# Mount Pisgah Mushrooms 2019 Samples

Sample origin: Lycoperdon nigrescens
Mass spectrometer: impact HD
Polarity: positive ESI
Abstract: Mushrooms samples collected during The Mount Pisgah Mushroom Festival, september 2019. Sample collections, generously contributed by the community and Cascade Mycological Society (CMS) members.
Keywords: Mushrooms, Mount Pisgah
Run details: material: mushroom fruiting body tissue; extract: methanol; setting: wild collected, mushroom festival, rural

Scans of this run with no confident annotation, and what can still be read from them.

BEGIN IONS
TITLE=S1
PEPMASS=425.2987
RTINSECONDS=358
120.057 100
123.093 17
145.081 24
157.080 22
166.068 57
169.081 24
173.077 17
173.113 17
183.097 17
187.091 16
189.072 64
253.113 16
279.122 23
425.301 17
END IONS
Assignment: No annotation.

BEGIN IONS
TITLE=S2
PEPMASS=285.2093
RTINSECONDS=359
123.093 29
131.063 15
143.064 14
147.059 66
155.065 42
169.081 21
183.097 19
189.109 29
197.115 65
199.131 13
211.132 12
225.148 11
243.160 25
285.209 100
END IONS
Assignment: Unknown.

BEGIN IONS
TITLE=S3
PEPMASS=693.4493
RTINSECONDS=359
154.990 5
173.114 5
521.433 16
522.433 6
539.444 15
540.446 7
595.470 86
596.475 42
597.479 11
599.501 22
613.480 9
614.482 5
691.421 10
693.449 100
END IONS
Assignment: Best ion formula, uncertain: C39H66O8P+. A better scan would help confirm this.

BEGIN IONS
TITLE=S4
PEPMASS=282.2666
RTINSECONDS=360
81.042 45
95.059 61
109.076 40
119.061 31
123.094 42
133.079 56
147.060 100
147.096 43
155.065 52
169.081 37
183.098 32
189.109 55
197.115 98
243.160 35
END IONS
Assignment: Low-mass fragments fit 109.076 C6H9N2+.

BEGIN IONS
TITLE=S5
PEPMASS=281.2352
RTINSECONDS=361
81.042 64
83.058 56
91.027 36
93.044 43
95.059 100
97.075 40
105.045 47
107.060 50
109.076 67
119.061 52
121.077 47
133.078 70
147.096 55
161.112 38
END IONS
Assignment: Low-mass fragments fit 109.076 C6H9N2+, 107.060 C6H7N2+.

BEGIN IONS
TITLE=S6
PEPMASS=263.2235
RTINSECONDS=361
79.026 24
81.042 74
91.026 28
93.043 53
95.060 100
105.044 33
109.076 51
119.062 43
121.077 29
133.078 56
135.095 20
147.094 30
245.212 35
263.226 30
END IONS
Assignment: Best ion formula, uncertain: C14H31O4+. May be an in-source fragment. Some main peaks are unassigned, so the spectrum may be mixed.

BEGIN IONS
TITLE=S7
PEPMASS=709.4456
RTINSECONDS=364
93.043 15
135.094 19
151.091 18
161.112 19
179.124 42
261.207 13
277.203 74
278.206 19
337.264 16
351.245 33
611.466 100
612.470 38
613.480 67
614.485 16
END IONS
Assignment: Mass differences fit H3PO4 to 611.466.

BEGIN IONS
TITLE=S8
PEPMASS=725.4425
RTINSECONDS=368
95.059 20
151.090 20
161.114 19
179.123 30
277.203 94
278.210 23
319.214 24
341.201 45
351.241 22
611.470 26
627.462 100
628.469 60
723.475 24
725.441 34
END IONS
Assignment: Mass differences fit H3PO4 to 627.462.

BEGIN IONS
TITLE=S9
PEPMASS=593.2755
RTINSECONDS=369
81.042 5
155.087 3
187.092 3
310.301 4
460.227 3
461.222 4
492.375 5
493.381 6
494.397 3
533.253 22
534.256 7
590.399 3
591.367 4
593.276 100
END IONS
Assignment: Mass differences fit C2H4O2 to 533.253.

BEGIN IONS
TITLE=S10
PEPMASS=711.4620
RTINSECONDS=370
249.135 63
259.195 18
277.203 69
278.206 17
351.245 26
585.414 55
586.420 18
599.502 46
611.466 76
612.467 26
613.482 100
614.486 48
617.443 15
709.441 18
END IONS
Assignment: A weak lead: PA 36:5;O, C39H67O9P, [M+H]+.

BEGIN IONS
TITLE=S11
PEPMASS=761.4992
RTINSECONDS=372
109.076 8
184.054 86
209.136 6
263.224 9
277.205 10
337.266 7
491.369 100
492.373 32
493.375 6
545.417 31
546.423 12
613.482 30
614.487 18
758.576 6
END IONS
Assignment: Low-mass fragments fit 109.076 C6H9N2+.

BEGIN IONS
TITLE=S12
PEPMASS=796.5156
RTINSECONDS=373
133.075 10
168.057 12
184.055 51
277.202 19 C14H29O5+
319.216 77 C19H29NO3+•
320.219 21
337.261 10 C20H35NO3+•
366.253 9
655.495 100 C41H67O6+
656.501 44
657.499 13
793.477 13
794.477 10
796.522 22
END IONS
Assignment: A weak lead: PE 38:6;O2, C43H74NO10P, [M+H]+. A better scan would help confirm this.

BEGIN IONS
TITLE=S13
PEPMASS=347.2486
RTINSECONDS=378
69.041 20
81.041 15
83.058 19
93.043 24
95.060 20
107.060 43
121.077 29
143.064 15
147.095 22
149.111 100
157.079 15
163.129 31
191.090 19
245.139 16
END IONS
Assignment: Low-mass fragments fit 107.060 C6H7N2+, 95.060 C5H7N2+.

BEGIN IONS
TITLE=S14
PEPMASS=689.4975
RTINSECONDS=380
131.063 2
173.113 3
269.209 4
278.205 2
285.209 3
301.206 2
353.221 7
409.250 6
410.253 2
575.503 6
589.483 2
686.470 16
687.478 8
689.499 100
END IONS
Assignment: Unknown.

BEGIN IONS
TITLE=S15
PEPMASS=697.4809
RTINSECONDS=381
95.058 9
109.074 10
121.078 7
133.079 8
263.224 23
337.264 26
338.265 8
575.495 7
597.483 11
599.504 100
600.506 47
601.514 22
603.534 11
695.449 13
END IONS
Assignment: Ion C39H70O8P+, likely [M+H]+ of C39H69O8P; structure open.

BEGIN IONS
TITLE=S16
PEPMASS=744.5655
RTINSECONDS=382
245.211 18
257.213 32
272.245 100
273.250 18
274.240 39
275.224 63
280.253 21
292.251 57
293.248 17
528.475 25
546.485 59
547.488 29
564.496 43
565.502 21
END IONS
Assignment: Best ion formula, uncertain: C41H78NO10+.

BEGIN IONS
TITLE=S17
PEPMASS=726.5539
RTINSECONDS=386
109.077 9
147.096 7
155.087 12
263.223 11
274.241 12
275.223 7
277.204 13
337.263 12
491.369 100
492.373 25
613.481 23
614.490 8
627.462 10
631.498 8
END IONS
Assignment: Best ion formula, uncertain: C41H76NO9+. A better scan would help confirm this.

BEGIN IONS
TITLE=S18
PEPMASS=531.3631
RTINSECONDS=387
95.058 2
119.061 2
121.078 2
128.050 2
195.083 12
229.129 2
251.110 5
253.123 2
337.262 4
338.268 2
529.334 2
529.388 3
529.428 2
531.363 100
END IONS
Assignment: Low-mass fragments fit 128.050 C9H6N+, 119.061 C7H7N2+.

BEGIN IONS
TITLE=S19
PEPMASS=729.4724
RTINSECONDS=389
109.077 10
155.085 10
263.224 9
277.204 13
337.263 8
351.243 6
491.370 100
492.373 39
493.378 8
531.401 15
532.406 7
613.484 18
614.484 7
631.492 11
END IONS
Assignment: Best ion formula, uncertain: C39H70O10P+. Another ion of the same compound would help confirm this.

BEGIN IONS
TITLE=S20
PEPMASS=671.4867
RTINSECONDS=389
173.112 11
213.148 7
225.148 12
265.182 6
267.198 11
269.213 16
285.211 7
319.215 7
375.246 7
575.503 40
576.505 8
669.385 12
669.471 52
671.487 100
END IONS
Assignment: Best ion formula, uncertain: C39H68NaO7+. This spectrum alone may not be enough to confirm it.

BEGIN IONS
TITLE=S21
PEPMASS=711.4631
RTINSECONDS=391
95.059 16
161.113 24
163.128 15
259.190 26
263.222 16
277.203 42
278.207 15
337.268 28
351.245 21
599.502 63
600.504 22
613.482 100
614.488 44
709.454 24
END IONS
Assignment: Mass differences fit H3PO4 to 613.482.

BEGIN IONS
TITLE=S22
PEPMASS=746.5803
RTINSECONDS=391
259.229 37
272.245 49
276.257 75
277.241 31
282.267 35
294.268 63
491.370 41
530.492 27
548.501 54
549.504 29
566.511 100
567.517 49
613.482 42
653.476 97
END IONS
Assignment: Best ion formula, uncertain: C41H80NO10+.

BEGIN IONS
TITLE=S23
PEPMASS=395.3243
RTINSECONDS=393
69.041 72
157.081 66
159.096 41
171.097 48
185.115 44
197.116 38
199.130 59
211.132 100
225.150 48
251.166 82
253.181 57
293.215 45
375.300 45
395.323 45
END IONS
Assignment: Unassigned.

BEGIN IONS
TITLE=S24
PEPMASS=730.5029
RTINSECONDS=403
135.094 8
179.124 25
277.204 37 C17H27NO2+•
278.206 7
293.200 11 C17H27NO3+•
295.214 9
313.264 7
351.243 7
573.488 38 C37H65O4+
574.492 16
589.482 100 C37H65O5+
590.483 43
591.490 11 C37H68O3P+
629.477 13
END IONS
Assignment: Likely the lipid PE 34:3;O (C39H72NO9P, [M+H]+). A better scan would help confirm this.

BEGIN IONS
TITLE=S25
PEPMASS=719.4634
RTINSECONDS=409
95.059 14
120.943 21
123.094 18
263.223 13
575.504 31
599.503 62 C37H68NaO4+
600.505 27
601.515 40
603.534 28
621.484 100 C39H66NaO4+
622.482 36
623.499 27 C39H68NaO4+
717.464 14
719.465 44 precursor
END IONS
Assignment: Likely the lipid PA 36:4 (C39H69O8P, [M+Na]+).

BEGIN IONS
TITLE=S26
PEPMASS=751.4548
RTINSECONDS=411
120.942 30
276.256 67
565.386 79
566.391 32
613.478 22 C37H66NaO5+
619.472 31
635.466 100
636.469 35
653.476 69 C39H66NaO6+
654.481 25
655.492 32 C39H68NaO6+
663.364 71 C34H57NaO9P+
664.369 27
749.437 29
END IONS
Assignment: Best ion formula, uncertain: C39H69NaO10P+. Another ion of the same compound would help confirm this.

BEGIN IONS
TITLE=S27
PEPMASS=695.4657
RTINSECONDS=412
95.059 7
123.093 7
154.989 8 C6H4O3P+
261.206 7 C14H29O4+
263.225 7
337.264 12
523.449 7
541.457 12
597.486 100 C39H65O4+
598.491 49
599.500 55 C39H67O4+
600.505 19
693.522 7
695.464 21 precursor
END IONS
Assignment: Best ion formula, uncertain: C39H68O8P+.

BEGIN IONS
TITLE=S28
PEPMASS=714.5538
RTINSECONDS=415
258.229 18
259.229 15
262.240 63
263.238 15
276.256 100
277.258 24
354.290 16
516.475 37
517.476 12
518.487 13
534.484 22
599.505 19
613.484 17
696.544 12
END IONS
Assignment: Best ion formula, uncertain: C40H76NO9+.

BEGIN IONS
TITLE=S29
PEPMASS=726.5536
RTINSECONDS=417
252.218 51
259.228 14 C15H31O3+
276.256 100
277.259 19
294.268 18
348.281 23 C26H36+•
482.467 18
510.463 40
511.467 15
528.475 41
529.477 14
546.486 23 C35H64NO3+
597.487 17 C39H65O4+
708.544 13 C41H74NO8+
END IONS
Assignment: Best ion formula, uncertain: C41H76NO9+.
